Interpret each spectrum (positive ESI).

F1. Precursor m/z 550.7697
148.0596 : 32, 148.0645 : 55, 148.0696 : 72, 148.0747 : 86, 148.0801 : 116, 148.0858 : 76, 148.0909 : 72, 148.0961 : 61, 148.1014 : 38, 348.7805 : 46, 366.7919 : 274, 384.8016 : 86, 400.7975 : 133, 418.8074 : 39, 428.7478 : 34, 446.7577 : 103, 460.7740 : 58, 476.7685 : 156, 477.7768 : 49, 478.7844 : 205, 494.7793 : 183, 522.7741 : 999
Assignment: Likely inorganic or metal-containing ion. Estimated probability 0.80. Elutes at 9.8 min.

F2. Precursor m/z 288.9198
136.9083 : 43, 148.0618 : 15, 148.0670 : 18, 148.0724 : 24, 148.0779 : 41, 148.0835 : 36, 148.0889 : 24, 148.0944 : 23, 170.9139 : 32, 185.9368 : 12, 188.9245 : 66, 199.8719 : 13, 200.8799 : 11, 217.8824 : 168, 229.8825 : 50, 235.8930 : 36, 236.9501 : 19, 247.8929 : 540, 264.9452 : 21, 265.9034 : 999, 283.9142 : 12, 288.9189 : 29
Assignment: Likely inorganic or metal-containing ion. Estimated probability 0.80. Elutes at 10.3 min.

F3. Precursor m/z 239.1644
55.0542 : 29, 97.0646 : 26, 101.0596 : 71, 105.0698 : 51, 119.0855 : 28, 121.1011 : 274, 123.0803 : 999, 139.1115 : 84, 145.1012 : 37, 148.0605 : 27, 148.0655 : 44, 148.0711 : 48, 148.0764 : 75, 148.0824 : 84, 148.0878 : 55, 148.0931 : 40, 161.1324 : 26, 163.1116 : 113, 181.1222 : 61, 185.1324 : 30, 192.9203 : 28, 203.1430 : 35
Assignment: Fragments: 163.1116 C11H15O+, 139.1115 C9H15O+, 123.0803 C8H11O+, 121.1011 C9H13+. Ion C14H23O3+, likely [M+H]+ of C14H22O3; structure open. Estimated probability 0.82. Elutes at 11.3 min.

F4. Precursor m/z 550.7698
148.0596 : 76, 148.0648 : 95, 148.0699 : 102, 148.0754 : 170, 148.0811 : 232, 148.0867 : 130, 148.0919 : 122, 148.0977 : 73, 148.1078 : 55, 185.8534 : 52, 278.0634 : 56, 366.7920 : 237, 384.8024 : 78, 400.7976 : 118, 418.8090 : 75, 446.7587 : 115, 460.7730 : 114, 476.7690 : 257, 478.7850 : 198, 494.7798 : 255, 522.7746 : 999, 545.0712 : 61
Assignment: Likely inorganic or metal-containing ion. Estimated probability 0.80. Elutes at 11.6 min.

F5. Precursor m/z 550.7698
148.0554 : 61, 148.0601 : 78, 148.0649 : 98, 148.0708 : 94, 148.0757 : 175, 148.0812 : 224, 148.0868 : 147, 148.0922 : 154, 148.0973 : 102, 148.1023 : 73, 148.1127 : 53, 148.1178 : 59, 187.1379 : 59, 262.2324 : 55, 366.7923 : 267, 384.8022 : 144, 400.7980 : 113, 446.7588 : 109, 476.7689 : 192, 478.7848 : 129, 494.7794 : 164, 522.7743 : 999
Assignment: Precursor loses CO to 522.7743, C2H2O3 to 476.7689. Elutes at 12.0 min.

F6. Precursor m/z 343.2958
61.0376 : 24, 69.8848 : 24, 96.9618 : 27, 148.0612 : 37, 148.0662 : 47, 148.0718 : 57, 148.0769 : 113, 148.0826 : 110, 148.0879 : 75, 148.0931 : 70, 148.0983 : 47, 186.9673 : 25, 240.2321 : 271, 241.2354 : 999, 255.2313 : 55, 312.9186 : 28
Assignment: Fragment formulas: 255.2313 C16H31O2+, 240.2321 C15H30NO+. Best ion formula, uncertain: C19H39N2O3+. Some main peaks are unassigned, so the spectrum may be mixed. Elutes at 13.6 min.

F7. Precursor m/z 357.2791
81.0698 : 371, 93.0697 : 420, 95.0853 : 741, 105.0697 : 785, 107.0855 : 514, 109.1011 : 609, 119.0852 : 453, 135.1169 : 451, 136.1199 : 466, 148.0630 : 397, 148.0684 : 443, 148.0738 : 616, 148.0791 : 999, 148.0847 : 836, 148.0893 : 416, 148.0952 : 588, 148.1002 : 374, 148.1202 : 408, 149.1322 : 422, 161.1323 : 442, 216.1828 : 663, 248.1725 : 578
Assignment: Peaks explained: 105.0697 C8H9+, 95.0853 C7H11+. Best ion formula, uncertain: C24H37O2+. Some main peaks are unassigned, so the spectrum may be mixed. Elutes at 14.6 min.

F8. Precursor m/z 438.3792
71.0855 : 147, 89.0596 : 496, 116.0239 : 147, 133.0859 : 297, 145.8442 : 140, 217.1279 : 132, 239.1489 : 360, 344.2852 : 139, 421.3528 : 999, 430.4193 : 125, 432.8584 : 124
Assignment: Precursor loses NH3 to 421.3528. Ion C23H52NO6+, likely [M+NH4]+ of C23H48O6; structure open. Class: Organooxygen compounds. Estimated probability 0.82. Elutes at 15.6 min.
Structure candidates for C23H48O6 [M+NH4]+, most likely first: 2-[2-[2-[2-(2-tridecoxyethoxy)ethoxy]ethoxy]ethoxy]ethanol, CCCCCCCCCCCCCOCCOCCOCCOCCOCCO 0.25 | none of these 0.75

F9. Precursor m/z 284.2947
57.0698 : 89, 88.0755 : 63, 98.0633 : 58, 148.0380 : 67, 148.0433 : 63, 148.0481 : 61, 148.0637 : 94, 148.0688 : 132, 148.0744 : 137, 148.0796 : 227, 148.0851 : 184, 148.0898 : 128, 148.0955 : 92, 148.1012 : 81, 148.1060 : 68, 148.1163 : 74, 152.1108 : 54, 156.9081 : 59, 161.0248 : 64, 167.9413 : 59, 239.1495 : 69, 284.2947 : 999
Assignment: Best ion formula, uncertain: C18H38NO+. A better scan would help confirm this. Elutes at 16.1 min.

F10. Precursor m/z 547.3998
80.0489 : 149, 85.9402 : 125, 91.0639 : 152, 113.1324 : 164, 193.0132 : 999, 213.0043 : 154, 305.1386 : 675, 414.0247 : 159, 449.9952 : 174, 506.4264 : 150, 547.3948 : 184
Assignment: Low-mass fragments fit 113.1324 C8H17+. Tentative formulas, best first: C33H55O6+ (score 0.46, explains 45%). Elutes at 18.9 min.

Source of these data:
Sample origin: Escherichia coli
MS platform: Orbitrap Fusion Lumos
Preparation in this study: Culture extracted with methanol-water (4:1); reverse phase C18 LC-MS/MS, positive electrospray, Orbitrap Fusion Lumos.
This injection: bile acid set: unconjugated (CD); method: C18 reverse phase, positive ESI, Orbitrap Fusion Lumos; strain: BL21(DE3); material: bacterial culture; treatment: untreated; genotype: expressing Bifidobacterium bile salt hydrolase; extract: methanol-water (4:1)
Data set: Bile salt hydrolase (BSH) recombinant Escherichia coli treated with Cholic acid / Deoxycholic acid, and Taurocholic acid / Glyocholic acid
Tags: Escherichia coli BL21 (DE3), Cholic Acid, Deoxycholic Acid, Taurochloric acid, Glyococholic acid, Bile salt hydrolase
